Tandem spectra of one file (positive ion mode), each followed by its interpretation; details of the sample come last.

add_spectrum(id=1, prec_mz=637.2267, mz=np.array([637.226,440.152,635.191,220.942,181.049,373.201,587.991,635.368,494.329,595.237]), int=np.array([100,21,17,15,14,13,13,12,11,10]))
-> Best ion formula, uncertain: C32H38NaO12+. A better scan would help confirm this. RT 221 s.

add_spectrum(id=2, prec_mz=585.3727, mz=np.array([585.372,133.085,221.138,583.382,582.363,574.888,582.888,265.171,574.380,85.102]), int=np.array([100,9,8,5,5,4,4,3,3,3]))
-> Best ion formula, uncertain: C33H54NaO7+. A better scan would help confirm this. RT 374 s.

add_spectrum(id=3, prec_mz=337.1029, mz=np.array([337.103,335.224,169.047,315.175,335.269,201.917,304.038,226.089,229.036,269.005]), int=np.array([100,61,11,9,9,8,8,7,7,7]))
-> Best ion formula, uncertain: C18H18NaO5+. A better scan would help confirm this. RT 313 s.

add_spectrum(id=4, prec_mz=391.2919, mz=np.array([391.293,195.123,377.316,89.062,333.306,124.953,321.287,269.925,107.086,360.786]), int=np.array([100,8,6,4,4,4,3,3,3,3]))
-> Best ion formula, uncertain: C21H40N2NaO3+. Another ion of the same compound would help confirm this. RT 400 s.

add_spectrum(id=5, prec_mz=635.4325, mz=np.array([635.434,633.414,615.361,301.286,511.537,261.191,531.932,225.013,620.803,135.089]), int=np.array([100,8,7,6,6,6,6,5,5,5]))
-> The ion is C31H64NaO11+. Another ion of the same compound would help confirm this. RT 363 s.

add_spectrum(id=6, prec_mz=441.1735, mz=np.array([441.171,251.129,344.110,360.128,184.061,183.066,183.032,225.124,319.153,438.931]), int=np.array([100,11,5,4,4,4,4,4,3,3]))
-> Best ion formula, uncertain: C19H30NaO10+. Another ion of the same compound would help confirm this. RT 120 s.

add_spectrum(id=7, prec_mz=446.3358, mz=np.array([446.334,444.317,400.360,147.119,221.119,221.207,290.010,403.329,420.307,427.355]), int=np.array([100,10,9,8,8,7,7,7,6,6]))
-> Best ion formula, uncertain: C24H45N3NaO3+. Another ion of the same compound would help confirm this. RT 435 s.

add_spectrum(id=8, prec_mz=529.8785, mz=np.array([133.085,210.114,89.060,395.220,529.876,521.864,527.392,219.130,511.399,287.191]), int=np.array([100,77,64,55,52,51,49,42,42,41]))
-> Small ions: 89.060 C4H9O2+. RT 486 s.

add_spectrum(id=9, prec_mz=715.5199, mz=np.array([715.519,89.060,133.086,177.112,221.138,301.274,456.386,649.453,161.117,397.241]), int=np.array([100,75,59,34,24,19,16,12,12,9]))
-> C36H75O13+; most likely C36H74O13 as [M+H]+. No structure assigned. Class: Organooxygen compounds. (p = 0.80). RT 383 s.
Fragment ions: 89.060: C4H9O2+; 133.086: C6H13O3+; 161.117: C8H17O3+; 177.112: C8H17O4+; 221.138: C10H21O5+; 301.274: C18H37O3+; 397.241: C18H37O9+; 649.453: C34H65O11+ (C2H10O2 lost); 715.519: C36H75O13+ precursor
Possible structures for C36H74O13 [M+H]+ (probability): 0.38 CCCCCCCCCCCCOCCOCCOCCOCCOCCOCCOCCOCCOCCOCCOCCOCCO; 0.62 other

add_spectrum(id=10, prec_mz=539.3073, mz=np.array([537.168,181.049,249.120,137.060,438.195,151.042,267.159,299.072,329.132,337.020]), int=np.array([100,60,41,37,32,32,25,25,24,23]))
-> Small ions: 137.060 C8H9O2+. RT 168 s.
